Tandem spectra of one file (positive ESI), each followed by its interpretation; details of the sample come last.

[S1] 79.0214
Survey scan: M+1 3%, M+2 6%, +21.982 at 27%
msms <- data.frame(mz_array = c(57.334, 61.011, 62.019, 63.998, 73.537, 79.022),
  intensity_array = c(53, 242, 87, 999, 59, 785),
  label = c(NA, "C2H5S+ loss of H2O", NA, NA, NA, "C2H7OS+ precursor"))
Interpretation: Best structure, with high confidence: Dimethyl sulfoxide, C[S+](C)[O-] (C2H6OS, [M+H]+). (p = 0.90). tR 381 s. Energy setting: 35.
Structure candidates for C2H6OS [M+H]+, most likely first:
0.90 Dimethyl sulfoxide, C[S+](C)[O-]
0.10 something else

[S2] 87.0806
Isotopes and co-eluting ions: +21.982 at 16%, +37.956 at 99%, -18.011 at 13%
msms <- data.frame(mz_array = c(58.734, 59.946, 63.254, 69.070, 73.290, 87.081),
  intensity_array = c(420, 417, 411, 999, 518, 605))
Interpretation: Composition C5H11O+; not identified further. This scan alone may not settle the call. tR 386 s. Energy setting: 35.

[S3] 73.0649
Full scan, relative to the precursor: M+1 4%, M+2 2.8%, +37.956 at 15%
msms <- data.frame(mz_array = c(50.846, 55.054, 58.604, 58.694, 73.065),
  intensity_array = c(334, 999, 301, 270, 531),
  label = c(NA, "C4H7+ loss of H2O", NA, NA, "C4H9O+ precursor"))
Interpretation: Composition C4H9O+; not identified further. This scan alone may not settle the call. (p = 0.97). tR 380 s. Energy setting: 35.
Structure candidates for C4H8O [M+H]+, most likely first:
0.13 2-methylpropanal, CC(C)C=O
0.06 Butanone, CCC(C)=O
0.81 something else

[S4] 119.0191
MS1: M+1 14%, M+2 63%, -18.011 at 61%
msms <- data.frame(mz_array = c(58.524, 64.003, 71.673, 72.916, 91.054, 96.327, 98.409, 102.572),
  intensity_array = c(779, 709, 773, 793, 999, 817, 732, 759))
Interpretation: Reads as magnesium adduct ion (MgC2H7O4+). This scan alone may not settle the call. (p = 0.72). tR 376 s. Energy setting: 35.

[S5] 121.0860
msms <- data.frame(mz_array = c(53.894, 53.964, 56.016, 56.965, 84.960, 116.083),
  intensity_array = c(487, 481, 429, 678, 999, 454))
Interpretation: Likely formula C5H12O3 ([M+H]+, ion C5H13O3+). Some main peaks are unassigned, so the spectrum may be mixed. The spectrum may be mixed. tR 371 s. Energy setting: 35.

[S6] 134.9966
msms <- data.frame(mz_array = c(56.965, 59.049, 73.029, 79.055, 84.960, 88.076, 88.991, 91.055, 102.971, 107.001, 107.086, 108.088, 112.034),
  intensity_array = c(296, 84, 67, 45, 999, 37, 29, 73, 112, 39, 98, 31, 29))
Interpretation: Reads as calcium adduct ion (CaC2H7O4+). (p = 0.78) The spectrum may be mixed. tR 384 s. Energy setting: 35.

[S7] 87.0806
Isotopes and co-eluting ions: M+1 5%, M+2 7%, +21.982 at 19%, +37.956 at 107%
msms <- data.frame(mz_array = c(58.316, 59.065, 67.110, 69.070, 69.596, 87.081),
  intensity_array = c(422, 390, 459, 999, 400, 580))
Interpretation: Composition C5H11O+; not identified further. Some main peaks are unassigned, so the spectrum may be mixed. tR 374 s. Energy setting: 35.

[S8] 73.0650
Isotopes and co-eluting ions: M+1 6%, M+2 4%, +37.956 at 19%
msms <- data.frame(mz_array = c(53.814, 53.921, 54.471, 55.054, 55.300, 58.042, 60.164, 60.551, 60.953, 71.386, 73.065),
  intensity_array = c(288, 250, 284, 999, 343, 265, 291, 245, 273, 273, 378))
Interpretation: Likely formula C4H8O ([M+H]+, ion C4H9O+). Some main peaks are unassigned, so the spectrum may be mixed. tR 374 s. Energy setting: 35.

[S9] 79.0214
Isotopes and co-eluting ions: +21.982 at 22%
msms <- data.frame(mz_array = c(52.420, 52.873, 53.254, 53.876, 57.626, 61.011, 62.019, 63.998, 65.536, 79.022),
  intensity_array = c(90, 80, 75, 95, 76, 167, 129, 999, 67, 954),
  label = c(NA, NA, NA, NA, NA, "C2H5S+ loss of H2O", NA, NA, NA, "C2H7OS+ precursor"))
Interpretation: Best structure, with high confidence: Dimethyl sulfoxide, C[S+](C)[O-] (C2H6OS, [M+H]+). (p = 0.90). tR 371 s. Energy setting: 35.
Structure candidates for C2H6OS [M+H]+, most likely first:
0.90 Dimethyl sulfoxide, C[S+](C)[O-]
0.10 something else

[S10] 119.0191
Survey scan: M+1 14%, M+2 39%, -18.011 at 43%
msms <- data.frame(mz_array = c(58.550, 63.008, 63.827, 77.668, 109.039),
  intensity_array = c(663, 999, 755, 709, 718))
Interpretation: Reads as magnesium adduct ion (MgC2H7O4+). This scan alone may not settle the call. (p = 0.73). tR 386 s. Energy setting: 35.

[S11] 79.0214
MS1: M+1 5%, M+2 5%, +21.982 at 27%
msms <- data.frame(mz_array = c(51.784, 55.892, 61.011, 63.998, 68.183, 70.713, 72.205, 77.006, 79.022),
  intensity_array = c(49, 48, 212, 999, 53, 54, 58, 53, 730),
  label = c(NA, NA, "C2H5S+ loss of H2O", NA, NA, NA, NA, NA, "C2H7OS+ precursor"))
Interpretation: Likely Dimethyl sulfoxide, C[S+](C)[O-] or a close isomer (C2H6OS, [M+H]+). (p = 0.84). tR 376 s. Energy setting: 35.
Structure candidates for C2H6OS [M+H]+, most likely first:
0.47 Dimethyl sulfoxide, C[S+](C)[O-]
0.06 2-Mercaptoethanol, OCCS
0.47 something else

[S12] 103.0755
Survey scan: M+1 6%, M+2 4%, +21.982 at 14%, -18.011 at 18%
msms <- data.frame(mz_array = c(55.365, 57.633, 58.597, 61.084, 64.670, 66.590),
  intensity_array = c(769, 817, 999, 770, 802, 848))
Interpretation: Tentative composition C5H11O2+. This scan alone may not settle the call. Some main peaks are unassigned, so the spectrum may be mixed. tR 379 s. Energy setting: 35.

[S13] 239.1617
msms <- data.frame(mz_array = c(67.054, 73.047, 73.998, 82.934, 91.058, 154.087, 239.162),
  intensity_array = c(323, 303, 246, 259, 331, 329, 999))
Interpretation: Likely siloxane background ion. This scan alone may not settle the call. (p = 0.93) The spectrum may be mixed. tR 374 s. Energy setting: 35.

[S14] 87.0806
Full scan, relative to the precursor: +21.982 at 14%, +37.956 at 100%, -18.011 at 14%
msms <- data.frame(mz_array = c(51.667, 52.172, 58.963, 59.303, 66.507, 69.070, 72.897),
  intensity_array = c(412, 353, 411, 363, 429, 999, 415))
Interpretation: Likely formula C5H10O ([M+H]+, ion C5H11O+). Some main peaks are unassigned, so the spectrum may be mixed. tR 381 s. Energy setting: 35.

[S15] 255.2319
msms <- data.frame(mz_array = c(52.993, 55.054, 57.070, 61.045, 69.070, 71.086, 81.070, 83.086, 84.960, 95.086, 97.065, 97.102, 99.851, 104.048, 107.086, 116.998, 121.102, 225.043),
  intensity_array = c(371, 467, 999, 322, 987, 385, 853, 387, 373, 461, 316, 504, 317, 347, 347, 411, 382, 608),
  label = c(NA, "C4H7+", "C4H9+ loss of C12H22O2", NA, "C5H9+ loss of C11H22O2", "C5H11+ loss of C11H20O2", "C6H9+ loss of C10H22O2", "C6H11+ loss of C10H20O2", NA, "C7H11+ loss of C9H20O2", "C6H9O+ loss of C10H22O", "C7H13+ loss of C9H18O2", NA, NA, "C8H11+ loss of C8H20O2", NA, "C9H13+ loss of C7H18O2", NA))
Interpretation: Likely formula C16H30O2 ([M+H]+, ion C16H31O2+). (p = 0.80) The spectrum may be mixed. tR 374 s. Energy setting: 35.

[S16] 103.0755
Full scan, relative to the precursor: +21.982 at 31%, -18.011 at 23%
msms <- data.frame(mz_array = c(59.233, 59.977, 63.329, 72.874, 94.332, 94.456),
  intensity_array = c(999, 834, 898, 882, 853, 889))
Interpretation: Tentative composition C5H11O2+. This scan alone may not settle the call. Some main peaks are unassigned, so the spectrum may be mixed. tR 371 s. Energy setting: 35.

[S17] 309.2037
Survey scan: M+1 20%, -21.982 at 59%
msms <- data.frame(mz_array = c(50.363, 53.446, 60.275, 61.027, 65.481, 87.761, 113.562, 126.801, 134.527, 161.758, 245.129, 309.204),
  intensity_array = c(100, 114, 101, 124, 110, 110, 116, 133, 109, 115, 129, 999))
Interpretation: Composition C16H30NaO4+; not identified further. Another ion of the same compound would help confirm this. tR 374 s. Energy setting: 35.

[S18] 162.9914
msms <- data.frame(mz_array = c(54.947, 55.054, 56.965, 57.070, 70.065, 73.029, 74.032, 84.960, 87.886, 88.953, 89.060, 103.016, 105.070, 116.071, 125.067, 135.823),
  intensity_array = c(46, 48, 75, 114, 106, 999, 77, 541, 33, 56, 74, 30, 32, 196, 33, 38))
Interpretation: Unknown. The spectrum may be mixed. tR 385 s. Energy setting: 35.

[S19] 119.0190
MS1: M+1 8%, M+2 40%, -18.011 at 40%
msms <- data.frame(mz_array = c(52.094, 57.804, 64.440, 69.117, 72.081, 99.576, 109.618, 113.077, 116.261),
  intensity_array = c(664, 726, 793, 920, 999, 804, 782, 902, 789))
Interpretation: Reads as magnesium adduct ion (MgC2H7O4+). This scan alone may not settle the call. (p = 0.73). tR 381 s. Energy setting: 35.

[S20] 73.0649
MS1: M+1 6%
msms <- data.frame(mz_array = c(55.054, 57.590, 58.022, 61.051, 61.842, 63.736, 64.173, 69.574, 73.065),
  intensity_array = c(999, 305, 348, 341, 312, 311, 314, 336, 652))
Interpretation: Likely formula C4H8O ([M+H]+, ion C4H9O+). Some main peaks are unassigned, so the spectrum may be mixed. tR 385 s. Energy setting: 35.

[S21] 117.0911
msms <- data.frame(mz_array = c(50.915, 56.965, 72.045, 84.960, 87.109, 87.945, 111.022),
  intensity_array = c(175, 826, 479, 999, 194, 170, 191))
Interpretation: Likely formula C6H12O2 ([M+H]+, ion C6H13O2+). Some main peaks are unassigned, so the spectrum may be mixed. The spectrum may be mixed. tR 381 s. Energy setting: 35.

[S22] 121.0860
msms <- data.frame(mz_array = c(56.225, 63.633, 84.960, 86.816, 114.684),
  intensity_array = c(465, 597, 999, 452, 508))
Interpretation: Composition C5H13O3+; not identified further. This scan alone may not settle the call. Some main peaks are unassigned, so the spectrum may be mixed. The spectrum may be mixed. tR 376 s. Energy setting: 35.

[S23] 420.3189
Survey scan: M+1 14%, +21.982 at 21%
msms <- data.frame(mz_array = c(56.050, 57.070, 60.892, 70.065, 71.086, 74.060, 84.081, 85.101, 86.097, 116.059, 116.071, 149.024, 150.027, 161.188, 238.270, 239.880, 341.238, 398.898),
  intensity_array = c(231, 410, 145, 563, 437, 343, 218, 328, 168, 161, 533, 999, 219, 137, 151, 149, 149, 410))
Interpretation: By mass alone: 116.071 C5H10NO2+, 86.097 C5H12N+, 85.101 C6H13+, 84.081 C5H10N+, 74.060 C3H8NO+, 71.086 C5H11+, 70.065 C4H8N+, 57.070 C4H9+, 56.050 C3H6N+. Possible markers: 86.097 (leucine or isoleucine immonium), 84.081 (lysine or pipecolate immonium), 70.065 (proline immonium). tR 372 s. Energy setting: 35.

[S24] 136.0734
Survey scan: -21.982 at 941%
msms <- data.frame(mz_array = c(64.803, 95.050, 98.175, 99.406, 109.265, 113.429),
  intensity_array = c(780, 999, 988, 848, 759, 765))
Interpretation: Composition C6H11NNaO+; not identified further. Another ion of the same compound would help confirm this. tR 376 s. Energy setting: 35.

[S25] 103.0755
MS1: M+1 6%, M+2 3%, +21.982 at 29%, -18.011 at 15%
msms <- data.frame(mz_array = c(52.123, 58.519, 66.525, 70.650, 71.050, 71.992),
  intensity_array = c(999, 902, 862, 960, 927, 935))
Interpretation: Tentative composition C5H11O2+. This scan alone may not settle the call. Some main peaks are unassigned, so the spectrum may be mixed. tR 385 s. Energy setting: 35.

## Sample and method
Source: Vibrio cholerae
Instrument: Thermo Fusion Orbitrap
Sample metadata: material: bacterial cells; strain: N16961 background; method: rp pos; sample source: Bacterial origin; factor: mutanat
Study: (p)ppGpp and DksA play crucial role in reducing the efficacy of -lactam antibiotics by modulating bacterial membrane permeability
